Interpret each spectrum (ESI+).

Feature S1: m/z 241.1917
{"productMz": [101.0596,59.0491,209.1655,86.0599,124.1121,96.0806,98.0600,241.1919,55.0542,69.0334,87.0440,138.0918,68.0495,82.0648], "ab": [1.000,0.531,0.185,0.140,0.111,0.069,0.061,0.057,0.057,0.038,0.031,0.026,0.026,0.024], "annotation": ["C5H9O2+ (C8H16N2 lost)","C3H7O+ (C10H18N2O lost)","C12H21N2O+ (CH4O lost)","C4H8NO+ (C9H17NO lost)","C8H14N+ (C5H11NO2 lost)","C6H10N+ (C7H15NO2 lost)","C5H8NO+ (C8H17NO lost)","precursor","C4H7+ (C9H18N2O2 lost)","","","","",""]}
Assignment: Ion C13H25N2O2+, likely [M+H]+ of C13H24N2O2; structure open. Elutes at 523 s.

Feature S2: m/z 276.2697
{"productMz": [91.0542,58.0651,184.2065,276.2705,205.0507,180.8891,232.1836], "ab": [1.000,0.292,0.236,0.174,0.155,0.063,0.059], "annotation": ["C7H7+ (C12H27N lost)","C3H8N+","C12H26N+ (C7H8 lost)","precursor","","",""]}
Assignment: Likely Benzyl-dimethyl-decylammonium, CCCCCCCCCC[N+](C)(C)Cc1ccccc1 or a close isomer (C19H34N, [M]+). Class: Benzene and substituted derivatives. Elutes at 526 s.
Ranked candidates for C19H34N [M]+: Benzyl-dimethyl-decylammonium, CCCCCCCCCC[N+](C)(C)Cc1ccccc1 75% | none of these 25%

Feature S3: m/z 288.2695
{"productMz": [91.0542,58.0651,196.2065,288.2704,88.0756,106.0862,57.0698], "ab": [1.000,0.367,0.259,0.214,0.044,0.037,0.021], "annotation": ["C7H7+ (C13H27N lost)","C3H8N+","C13H26N+ (C7H8 lost)","precursor","","",""]}
Assignment: [M]+ of C20H34N; a weak lead is benzyl-dimethyl-undec-10-enylazanium, C=CCCCCCCCCC[N+](C)(C)Cc1ccccc1 or something close to it. Class: Benzene and substituted derivatives. Elutes at 523 s.
Ranked candidates for C20H34N [M]+: benzyl-dimethyl-undec-10-enylazanium, C=CCCCCCCCCC[N+](C)(C)Cc1ccccc1 62% | none of these 38%

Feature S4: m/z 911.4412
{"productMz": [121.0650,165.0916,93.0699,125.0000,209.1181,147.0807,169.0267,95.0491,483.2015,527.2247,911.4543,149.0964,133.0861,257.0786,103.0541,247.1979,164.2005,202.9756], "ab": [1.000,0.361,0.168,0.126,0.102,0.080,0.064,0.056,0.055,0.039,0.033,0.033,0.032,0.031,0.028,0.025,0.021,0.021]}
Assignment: Small ions: 165.0916 C10H13O2+, 121.0650 C8H9O+, 95.0491 C6H7O+, 93.0699 C7H9+. Elutes at 502 s.

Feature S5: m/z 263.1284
{"productMz": [139.0391,125.0961,91.0541,92.0575,58.0651,85.0283,137.0963,171.1949,170.1907,97.0283,55.0178,59.0684,105.0337,107.0855,57.0336,111.0439,81.0697], "ab": [1.000,0.341,0.325,0.202,0.135,0.071,0.066,0.052,0.049,0.041,0.032,0.032,0.028,0.028,0.027,0.024,0.022], "annotation": ["C7H7O3+ (C8H12O lost)","C8H13O+ (C7H6O3 lost)","C7H7+ (C8H12O4 lost)","","","C4H5O2+ (C11H14O2 lost)","C9H13O+ (C6H6O3 lost)","","","C5H5O2+ (C10H14O2 lost)","","","","","","",""]}
Assignment: Ion C15H19O4+, likely [M+H]+ of C15H18O4; structure open. Elutes at 497 s.
Ranked candidates for C15H18O4 [M+H]+: Penicipyrone, CC=CC1COC2(C)Oc3cc(C)oc(=O)c3CC12 26% | none of these 74%

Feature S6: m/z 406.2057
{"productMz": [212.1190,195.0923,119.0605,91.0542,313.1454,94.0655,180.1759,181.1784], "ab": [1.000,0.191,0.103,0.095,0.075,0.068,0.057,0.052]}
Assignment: Small ions: 119.0605 C7H7N2+, 94.0655 C6H8N+, 91.0542 C7H7+. Elutes at 484 s.

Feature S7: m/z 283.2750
{"productMz": [100.0757,58.0651,254.2488,198.2222,283.2763,72.0442,212.2376,86.0600,89.0595,208.8835,213.8894,57.0698,231.8996,134.0965,113.9637,224.2381,218.8696,69.0695], "ab": [1.000,0.959,0.567,0.536,0.420,0.274,0.271,0.193,0.172,0.151,0.134,0.118,0.103,0.096,0.095,0.091,0.089,0.087], "annotation": ["C5H10NO+ (C12H25N lost)","C3H8N+","","C13H28N+ (C4H7NO lost)","precursor","C3H6NO+","C14H30N+ (C3H5NO lost)","C4H8NO+ (C13H27N lost)","","","","C4H9+","","C9H12N+ (C8H23NO lost)","","C15H30N+ (C2H5NO lost)","","C5H9+"]}
Assignment: Ion formula probably C17H35N2O+. Elutes at 508 s.
Ranked candidates for C17H34N2O [M+H]+: 1-dodecyl-1,4-diazepan-2-one, CCCCCCCCCCCCN1CCCNCC1=O 16% | none of these 84%

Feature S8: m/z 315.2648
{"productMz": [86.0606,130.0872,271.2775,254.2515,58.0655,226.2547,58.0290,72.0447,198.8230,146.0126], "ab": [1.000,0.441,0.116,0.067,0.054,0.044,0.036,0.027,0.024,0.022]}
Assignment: Small ions: 86.0606 C4H8NO+, 58.0655 C3H8N+. Elutes at 501 s.

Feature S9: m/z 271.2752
{"productMz": [58.0651,230.2488,254.2488,86.0600,72.0443,62.0600,57.0698,271.2762,212.2378,71.0855,226.2541,60.0445], "ab": [1.000,0.887,0.286,0.188,0.154,0.111,0.062,0.040,0.036,0.025,0.025,0.021], "annotation": ["C3H8N+","","","C4H8NO+ (C12H27N lost)","C3H6NO+ (C13H29N lost)","C2H8NO+","C4H9+","precursor","","","",""]}
Assignment: Ion formula probably C16H35N2O+. Elutes at 525 s.

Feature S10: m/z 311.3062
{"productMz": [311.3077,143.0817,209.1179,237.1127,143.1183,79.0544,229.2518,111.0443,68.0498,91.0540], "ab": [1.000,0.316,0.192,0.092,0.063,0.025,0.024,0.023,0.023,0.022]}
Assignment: Small ions: 143.1183 C7H15N2O+, 111.0443 C6H7O2+, 91.0540 C7H7+, 79.0544 C6H7+, 68.0498 C4H6N+. Elutes at 537 s.

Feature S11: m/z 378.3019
{"productMz": [91.0542,378.3039,86.0963,71.0492,84.0809,104.1071,224.8137], "ab": [1.000,0.361,0.156,0.090,0.075,0.067,0.064], "annotation": ["C7H7+","precursor","C5H12N+","C4H7O+","C5H10N+","C5H14NO+",""]}
Assignment: Ion formula probably C23H40NO3+. Elutes at 487 s.

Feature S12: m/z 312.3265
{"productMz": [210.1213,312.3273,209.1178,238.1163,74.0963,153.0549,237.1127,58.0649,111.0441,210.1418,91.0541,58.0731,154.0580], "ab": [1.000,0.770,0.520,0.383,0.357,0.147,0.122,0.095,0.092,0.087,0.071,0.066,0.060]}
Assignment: Ion formula probably C20H42NO+. Much of the strong signal is not assigned to this ion. Elutes at 529 s.

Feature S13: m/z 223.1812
{"productMz": [85.0648,55.0542,223.1820,164.7473,64.8514,54.8388], "ab": [1.000,0.443,0.103,0.041,0.037,0.037], "annotation": ["C5H9O+ (C8H14N2 lost)","C4H7+ (C9H16N2O lost)","precursor","","",""]}
Assignment: Ion C13H23N2O+, likely [M+H]+ of C13H22N2O; structure open. Elutes at 526 s.

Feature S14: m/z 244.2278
{"productMz": [57.0698,76.0392,244.2280,198.2221,71.0854,58.0651,85.1012,72.0807,226.2521,55.0543], "ab": [1.000,0.350,0.324,0.308,0.216,0.099,0.073,0.041,0.039,0.033], "annotation": ["C4H9+ (C10H21NO2 lost)","C2H6NO2+ (C12H24 lost)","precursor","C13H28N+ (CH2O2 lost)","C5H11+ (C9H19NO2 lost)","C3H8N+ (C11H22O2 lost)","C6H13+ (C8H17NO2 lost)","C4H10N+ (C10H20O2 lost)","",""]}
Assignment: Likely 2-(dodecylamino)acetic acid, CCCCCCCCCCCCNCC(=O)O or a close isomer (C14H29NO2, [M+H]+). Class: Carboxylic acids and derivatives. Elutes at 512 s.
Ranked candidates for C14H29NO2 [M+H]+: 2-(dodecylamino)acetic acid, CCCCCCCCCCCCNCC(=O)O 80% | none of these 20%

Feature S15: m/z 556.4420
{"productMz": [89.0601,133.0867,371.2315,177.1133,87.0441,131.1091,227.9946], "ab": [1.000,0.655,0.343,0.135,0.072,0.069,0.061], "annotation": ["C4H9O2+","C6H13O3+","","","C4H7O2+","",""]}
Assignment: Ion C28H62NO9+, likely [M+NH4]+ of C28H58O9; structure open. Class: Organooxygen compounds. This scan alone may not settle the call. Elutes at 535 s.
Ranked candidates for C28H58O9 [M+NH4]+: Octaethylene glycol monododecyl ether, CCCCCCCCCCCCOCCOCCOCCOCCOCCOCCOCCOCCO 47% | CCCCCCCCCCC(C)OCCOCCOCCOCCOCCOCCOCCOCCO (in silico) 3% | none of these 50%

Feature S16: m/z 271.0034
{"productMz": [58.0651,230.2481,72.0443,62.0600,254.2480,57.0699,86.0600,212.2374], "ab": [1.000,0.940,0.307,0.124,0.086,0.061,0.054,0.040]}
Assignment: Small ions: 62.0600 C2H8NO+, 58.0651 C3H8N+, 57.0699 C4H9+. Elutes at 523 s.

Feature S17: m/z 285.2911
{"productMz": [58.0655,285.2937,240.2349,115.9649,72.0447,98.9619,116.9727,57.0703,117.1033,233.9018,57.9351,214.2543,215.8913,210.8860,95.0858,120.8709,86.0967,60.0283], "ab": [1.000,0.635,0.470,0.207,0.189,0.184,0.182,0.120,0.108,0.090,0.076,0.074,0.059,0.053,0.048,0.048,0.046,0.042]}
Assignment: Small ions: 72.0447 C3H6NO+, 58.0655 C3H8N+, 57.0703 C4H9+. Elutes at 497 s.

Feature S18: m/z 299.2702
{"productMz": [240.2330,100.0756,58.0651,228.2331,196.2064,70.0650,72.0806,210.2226,60.0443,84.0807,57.0698,271.2749,72.0444,86.0599,299.2713,98.0962,112.1121,240.2587], "ab": [1.000,0.736,0.641,0.566,0.418,0.377,0.362,0.317,0.280,0.212,0.172,0.154,0.145,0.100,0.097,0.077,0.063,0.054], "annotation": ["C15H30NO+ (C2H5NO lost)","C5H10NO+ (C12H25NO lost)","C3H8N+","C14H30NO+ (C3H5NO lost)","C13H26N+ (C4H9NO2 lost)","C4H8N+","C4H10N+","","C2H6NO+","C5H10N+","C4H9+","C16H35N2O+ (CO lost)","C3H6NO+","C4H8NO+","precursor","C6H12N+","C7H14N+ (C10H21NO2 lost)",""]}
Assignment: Ion C17H35N2O2+, likely [M+H]+ of C17H34N2O2; structure open. Class: Carboxylic acids and derivatives. Elutes at 509 s.

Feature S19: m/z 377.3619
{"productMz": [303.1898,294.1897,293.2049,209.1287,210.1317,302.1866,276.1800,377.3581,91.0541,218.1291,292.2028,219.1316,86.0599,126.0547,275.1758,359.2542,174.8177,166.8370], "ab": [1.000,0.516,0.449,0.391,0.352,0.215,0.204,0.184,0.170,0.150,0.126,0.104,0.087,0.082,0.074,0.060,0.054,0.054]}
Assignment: Ion formula probably C25H46NO+. The selected precursor is its M+1 isotope peak. Elutes at 531 s.

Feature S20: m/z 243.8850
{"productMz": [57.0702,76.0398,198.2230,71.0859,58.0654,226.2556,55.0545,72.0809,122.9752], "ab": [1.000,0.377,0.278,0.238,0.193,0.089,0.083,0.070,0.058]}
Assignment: Unknown. Elutes at 513 s.

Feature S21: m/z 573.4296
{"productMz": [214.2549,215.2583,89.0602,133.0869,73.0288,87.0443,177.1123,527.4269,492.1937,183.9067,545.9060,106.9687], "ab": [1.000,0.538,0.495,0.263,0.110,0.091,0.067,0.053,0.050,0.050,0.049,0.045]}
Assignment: Small ions: 89.0602 C4H9O2+, 87.0443 C4H7O2+, 73.0288 C3H5O2+. Elutes at 521 s.

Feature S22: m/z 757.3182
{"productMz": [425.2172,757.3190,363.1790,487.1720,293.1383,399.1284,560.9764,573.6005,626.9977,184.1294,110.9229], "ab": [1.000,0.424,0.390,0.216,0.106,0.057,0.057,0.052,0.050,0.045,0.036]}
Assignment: Candidate ion formulas, none certain: C38H49N2O14+ (71% of fragment height). Elutes at 488 s.

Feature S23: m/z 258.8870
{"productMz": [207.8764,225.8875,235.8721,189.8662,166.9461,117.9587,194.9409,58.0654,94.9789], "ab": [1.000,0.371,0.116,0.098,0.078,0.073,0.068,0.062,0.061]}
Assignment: Likely inorganic or metal-containing ion. Elutes at 503 s.

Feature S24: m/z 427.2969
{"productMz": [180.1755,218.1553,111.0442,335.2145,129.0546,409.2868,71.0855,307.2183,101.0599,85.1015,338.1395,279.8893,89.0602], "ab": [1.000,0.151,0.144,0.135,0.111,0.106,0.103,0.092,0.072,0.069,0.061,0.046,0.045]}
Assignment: Small ions: 129.0546 C6H9O3+, 111.0442 C6H7O2+, 101.0599 C5H9O2+, 85.1015 C6H13+, 71.0855 C5H11+. Elutes at 503 s.

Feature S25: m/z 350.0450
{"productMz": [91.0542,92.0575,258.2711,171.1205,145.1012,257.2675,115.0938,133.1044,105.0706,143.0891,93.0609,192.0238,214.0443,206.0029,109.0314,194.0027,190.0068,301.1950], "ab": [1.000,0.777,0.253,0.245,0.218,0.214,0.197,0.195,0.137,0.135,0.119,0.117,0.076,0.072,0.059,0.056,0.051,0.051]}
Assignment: Small ions: 145.1012 C11H13+, 91.0542 C7H7+. Candidate ion formulas, none certain: C14H12N3O6S+ (43% of fragment height). Elutes at 491 s.

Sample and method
Organism: Burkholderia
MS platform: Orbitrap ID-X
Extract: butanol
Genotype: empty vector control
Method: Orbitrap ID-X LC-MS/MS
Dataset: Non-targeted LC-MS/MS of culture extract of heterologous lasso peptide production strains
